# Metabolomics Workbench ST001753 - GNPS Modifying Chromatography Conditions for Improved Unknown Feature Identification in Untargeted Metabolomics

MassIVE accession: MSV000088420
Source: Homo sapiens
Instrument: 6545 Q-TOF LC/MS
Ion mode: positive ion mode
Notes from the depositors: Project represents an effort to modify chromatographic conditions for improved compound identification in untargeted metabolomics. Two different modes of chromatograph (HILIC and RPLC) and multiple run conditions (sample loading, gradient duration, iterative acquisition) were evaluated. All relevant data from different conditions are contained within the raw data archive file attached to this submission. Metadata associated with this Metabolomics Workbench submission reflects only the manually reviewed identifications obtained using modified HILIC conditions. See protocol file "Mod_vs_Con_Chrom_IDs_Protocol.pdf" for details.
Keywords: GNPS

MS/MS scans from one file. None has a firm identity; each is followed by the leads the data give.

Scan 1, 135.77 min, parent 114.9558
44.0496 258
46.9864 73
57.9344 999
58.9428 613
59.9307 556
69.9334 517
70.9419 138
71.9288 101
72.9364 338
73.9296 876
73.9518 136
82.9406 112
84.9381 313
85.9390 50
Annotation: Likely inorganic or metal-containing ion. Confidence 0.80.

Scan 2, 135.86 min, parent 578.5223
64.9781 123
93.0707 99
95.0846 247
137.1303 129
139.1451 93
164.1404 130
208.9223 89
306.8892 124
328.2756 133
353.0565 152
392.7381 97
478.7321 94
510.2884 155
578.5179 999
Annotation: Small ions: 93.0707 C7H9+. Formula: undetermined. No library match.

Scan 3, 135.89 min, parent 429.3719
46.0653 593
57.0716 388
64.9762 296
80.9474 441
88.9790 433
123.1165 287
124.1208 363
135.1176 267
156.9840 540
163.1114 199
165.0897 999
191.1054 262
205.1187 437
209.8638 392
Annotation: Small ions: 135.1176 C10H15+, 123.1165 C9H15+, 46.0653 C2H8N+. Formula: undetermined. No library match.

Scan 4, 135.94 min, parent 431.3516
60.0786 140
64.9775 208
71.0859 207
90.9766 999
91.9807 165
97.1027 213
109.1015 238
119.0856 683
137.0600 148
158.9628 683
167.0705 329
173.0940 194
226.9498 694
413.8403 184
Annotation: Small ions: 119.0856 C9H11+, 109.1015 C8H13+, 71.0859 C5H11+. Formula: undetermined. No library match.

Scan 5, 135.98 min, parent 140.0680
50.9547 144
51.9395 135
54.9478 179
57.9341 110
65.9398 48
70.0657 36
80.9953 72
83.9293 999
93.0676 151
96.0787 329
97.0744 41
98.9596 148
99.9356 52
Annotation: Likely inorganic or metal-containing ion. Confidence 0.80.

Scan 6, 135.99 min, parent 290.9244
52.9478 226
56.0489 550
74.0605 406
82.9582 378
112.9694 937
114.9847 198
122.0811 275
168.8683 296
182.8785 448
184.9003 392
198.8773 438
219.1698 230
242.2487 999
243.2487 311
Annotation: Small ions: 74.0605 C3H8NO+, 56.0489 C3H6N+. Formula: undetermined. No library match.

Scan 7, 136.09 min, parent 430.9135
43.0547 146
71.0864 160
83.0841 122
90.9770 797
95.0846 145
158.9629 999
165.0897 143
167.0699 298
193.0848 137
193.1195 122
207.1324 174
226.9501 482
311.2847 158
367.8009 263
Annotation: Small ions: 83.0841 C6H11+, 71.0864 C5H11+, 43.0547 C3H7+. Formula: undetermined. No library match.

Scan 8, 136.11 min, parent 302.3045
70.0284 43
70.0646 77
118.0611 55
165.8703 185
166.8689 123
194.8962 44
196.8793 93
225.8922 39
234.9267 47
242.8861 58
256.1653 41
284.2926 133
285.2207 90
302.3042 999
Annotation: Ion C18H40NO2+, likely [M+H]+ of C18H39NO2; structure open.

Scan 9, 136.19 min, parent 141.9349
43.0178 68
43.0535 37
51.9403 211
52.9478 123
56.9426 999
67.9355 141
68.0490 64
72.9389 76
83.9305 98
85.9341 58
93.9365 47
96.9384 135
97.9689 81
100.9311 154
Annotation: Likely inorganic or metal-containing ion. Confidence 0.80.

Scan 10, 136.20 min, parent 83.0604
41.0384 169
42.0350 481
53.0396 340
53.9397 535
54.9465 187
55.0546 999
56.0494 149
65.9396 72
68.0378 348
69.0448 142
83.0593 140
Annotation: Composition C4H7N2+; not identified further.

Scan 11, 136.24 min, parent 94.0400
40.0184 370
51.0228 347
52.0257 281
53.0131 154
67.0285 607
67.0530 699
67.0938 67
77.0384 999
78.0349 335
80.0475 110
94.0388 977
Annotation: Tentative composition C4H4N3+. The call may need more than this one scan.

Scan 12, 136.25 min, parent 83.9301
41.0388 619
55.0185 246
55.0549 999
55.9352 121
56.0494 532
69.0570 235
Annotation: Mass differences fit CO to 55.9352. Formula: undetermined. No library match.

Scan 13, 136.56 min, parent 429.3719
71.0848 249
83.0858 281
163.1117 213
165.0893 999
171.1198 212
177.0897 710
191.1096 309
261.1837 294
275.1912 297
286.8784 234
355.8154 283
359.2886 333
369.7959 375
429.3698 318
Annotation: Composition C29H49O2+; not identified further.

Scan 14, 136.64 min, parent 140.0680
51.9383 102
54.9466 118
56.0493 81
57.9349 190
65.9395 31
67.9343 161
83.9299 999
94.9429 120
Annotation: Likely inorganic or metal-containing ion. Confidence 0.80.

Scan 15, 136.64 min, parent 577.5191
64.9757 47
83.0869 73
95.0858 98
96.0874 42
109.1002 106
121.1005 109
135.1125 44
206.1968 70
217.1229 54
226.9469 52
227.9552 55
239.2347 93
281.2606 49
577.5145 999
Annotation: Composition C37H69O4+; not identified further.
